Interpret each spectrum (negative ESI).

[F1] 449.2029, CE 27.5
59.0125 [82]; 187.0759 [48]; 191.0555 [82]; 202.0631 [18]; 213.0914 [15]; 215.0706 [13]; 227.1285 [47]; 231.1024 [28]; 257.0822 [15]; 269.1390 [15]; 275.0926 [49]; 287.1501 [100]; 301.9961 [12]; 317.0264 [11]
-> Best ion formula, uncertain: C20H33O11-. This spectrum alone may not be enough to confirm it.
Annotated peaks: 187.0759: C12H11O2-; 191.0555: C7H11O6-; 202.0631: C12H10O3-•; 213.0914: C14H13O2-; 215.0706: C13H11O3-; 227.1285: C12H19O4-; 231.1024: C14H15O3-; 269.1390: C14H21O5-; 287.1501: C14H23O6-

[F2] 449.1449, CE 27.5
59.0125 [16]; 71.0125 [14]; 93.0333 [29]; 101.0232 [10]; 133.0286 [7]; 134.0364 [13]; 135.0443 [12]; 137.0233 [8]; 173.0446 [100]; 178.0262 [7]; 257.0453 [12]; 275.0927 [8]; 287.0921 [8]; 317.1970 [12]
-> Best ion formula, uncertain: C22H25O10-. This spectrum alone may not be enough to confirm it.

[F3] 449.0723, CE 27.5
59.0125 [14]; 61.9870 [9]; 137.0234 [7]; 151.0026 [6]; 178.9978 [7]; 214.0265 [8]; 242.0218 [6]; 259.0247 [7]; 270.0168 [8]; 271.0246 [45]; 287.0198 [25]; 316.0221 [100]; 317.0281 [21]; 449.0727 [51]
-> [M-H]- of C20H18O12; probably Myricetin-3-O-xyloside, O=c1c(OC2OCC(O)C(O)C2O)c(-c2cc(O)c(O)c(O)c2)oc2cc(O)cc(O)c12 or a near isomer. Class: Flavonoids.
Annotated peaks: 259.0247: C13H7O6-; 316.0221: C15H8O8-•; 449.0727: C20H17O12- precursor
Possible structures for C20H18O12 [M-H]- (probability): Betmidin, O=c1c(OC2OC(CO)C(O)C2O)c(-c2cc(O)c(O)c(O)c2)oc2cc(O)cc(O)c12 (0.20); Myricetin-3-O-xyloside, O=c1c(OC2OCC(O)C(O)C2O)c(-c2cc(O)c(O)c(O)c2)oc2cc(O)cc(O)c12 (0.13); none of these (0.67)

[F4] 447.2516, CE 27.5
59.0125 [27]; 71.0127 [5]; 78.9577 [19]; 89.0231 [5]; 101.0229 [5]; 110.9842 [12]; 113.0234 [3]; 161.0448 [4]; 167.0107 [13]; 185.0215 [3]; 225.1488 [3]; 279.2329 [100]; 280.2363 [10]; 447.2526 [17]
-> [M-H]- of C22H41O7P; a weak lead is CCCCCC=CCC=CCCCCCCCC(=O)OCC(O)COP(=O)(O)OC or something close to it. Class: Glycerophospholipids.
Annotated peaks: 279.2329: C18H31O2-; 447.2526: C22H40O7P- precursor
Possible structures for C22H41O7P [M-H]- (probability): CCCCCC=CCC=CCCCCCCCC(=O)OCC(O)COP(=O)(O)OC (0.41); CCCCCC=CCC=CCCCCCCCC(=O)OC(CO)COP(=O)(O)OC (in silico) (0.05); none of these (0.54)

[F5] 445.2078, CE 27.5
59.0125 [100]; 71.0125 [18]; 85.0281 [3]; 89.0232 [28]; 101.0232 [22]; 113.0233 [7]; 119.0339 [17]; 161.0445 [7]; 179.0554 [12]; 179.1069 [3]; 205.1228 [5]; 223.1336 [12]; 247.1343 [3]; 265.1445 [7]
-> Best ion formula, uncertain: C21H33O10-. This spectrum alone may not be enough to confirm it.

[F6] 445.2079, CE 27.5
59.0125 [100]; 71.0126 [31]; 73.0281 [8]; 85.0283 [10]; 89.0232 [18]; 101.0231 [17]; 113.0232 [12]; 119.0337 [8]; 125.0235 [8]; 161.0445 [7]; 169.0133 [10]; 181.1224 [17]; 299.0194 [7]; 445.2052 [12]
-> C21H33O10-; most likely C21H34O10 as [M-H]-. No structure assigned.

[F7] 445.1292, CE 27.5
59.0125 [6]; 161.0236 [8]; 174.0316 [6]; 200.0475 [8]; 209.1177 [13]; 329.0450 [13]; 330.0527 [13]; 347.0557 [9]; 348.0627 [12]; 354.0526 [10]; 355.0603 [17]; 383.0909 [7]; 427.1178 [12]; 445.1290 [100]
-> Best ion formula, uncertain: C26H21O7-.

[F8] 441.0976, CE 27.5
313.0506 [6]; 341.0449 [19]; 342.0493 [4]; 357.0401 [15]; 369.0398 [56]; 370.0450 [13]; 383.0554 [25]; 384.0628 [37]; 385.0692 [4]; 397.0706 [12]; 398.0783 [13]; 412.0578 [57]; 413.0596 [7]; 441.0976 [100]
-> C26H17O7-; most likely C26H18O7 as [M-H]-. No structure assigned.

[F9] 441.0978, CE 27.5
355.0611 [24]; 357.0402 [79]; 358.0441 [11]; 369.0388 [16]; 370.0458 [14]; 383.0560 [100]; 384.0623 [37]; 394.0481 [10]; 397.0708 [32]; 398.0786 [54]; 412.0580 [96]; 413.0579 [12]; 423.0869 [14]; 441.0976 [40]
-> C26H17O7-; most likely C26H18O7 as [M-H]-. No structure assigned.

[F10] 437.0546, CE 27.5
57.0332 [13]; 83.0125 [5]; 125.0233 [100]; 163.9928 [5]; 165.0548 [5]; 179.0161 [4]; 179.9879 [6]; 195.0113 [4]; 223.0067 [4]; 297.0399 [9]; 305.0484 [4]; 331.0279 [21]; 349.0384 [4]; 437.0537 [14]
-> Tentative formulas, best first: C18H12F3N4O4S- (100% of fragment height). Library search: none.

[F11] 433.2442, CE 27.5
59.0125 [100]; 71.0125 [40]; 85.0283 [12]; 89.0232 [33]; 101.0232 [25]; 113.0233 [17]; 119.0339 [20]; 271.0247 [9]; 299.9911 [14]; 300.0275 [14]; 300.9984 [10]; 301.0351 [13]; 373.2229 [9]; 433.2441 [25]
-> C21H37O9-; most likely C21H38O9 as [M-H]-. No structure assigned.

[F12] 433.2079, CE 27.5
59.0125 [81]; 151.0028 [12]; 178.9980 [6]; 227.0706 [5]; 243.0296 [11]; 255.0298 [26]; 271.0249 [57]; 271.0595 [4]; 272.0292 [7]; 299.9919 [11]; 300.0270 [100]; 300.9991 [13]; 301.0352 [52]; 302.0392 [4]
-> The ion is C20H33O10-. Much of the strong signal is not assigned to this ion.

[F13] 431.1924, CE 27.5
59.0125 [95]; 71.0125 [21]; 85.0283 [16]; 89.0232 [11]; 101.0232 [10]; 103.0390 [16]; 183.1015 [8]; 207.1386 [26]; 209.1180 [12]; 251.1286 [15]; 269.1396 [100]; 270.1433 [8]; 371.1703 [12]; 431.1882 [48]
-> Precursor loses C6H10O5 to 269.1396, C6H12O6 to 251.1286. No confident formula. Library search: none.

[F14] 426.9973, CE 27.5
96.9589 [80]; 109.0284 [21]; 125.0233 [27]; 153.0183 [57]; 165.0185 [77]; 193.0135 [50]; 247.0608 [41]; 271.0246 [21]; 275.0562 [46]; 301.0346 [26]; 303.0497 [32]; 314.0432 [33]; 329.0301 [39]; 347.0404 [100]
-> C16H11O12S-; most likely C16H12O12S as [M-H]-. No structure assigned.

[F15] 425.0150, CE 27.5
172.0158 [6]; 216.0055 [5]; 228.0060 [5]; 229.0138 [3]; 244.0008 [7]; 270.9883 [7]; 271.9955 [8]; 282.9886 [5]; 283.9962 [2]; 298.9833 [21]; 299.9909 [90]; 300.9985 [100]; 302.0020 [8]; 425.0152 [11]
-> [M-H]- of C20H10O11; a weak lead is Eschweilenol a, O=c1oc2c(O)c(Oc3ccc(O)c(O)c3O)cc3c(=O)oc4c(O)c(O)cc1c4c23 or something close to it. Class: Tannins.
Possible structures for C20H10O11 [M-H]- (probability): Eschweilenol a, O=c1oc2c(O)c(Oc3ccc(O)c(O)c3O)cc3c(=O)oc4c(O)c(O)cc1c4c23 (0.11); O=c1oc2c(Oc3ccc(O)c(O)c3O)c(O)cc3c(=O)oc4c(O)c(O)cc1c4c23 (in silico) (0.03); none of these (0.86)

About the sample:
Source given for the study: Carya illinoinensis
Mass spectrometer: Q Exactive
Dataset: Reference metabolome of Carya illinoinensis, several tissues, redundant spectra removed
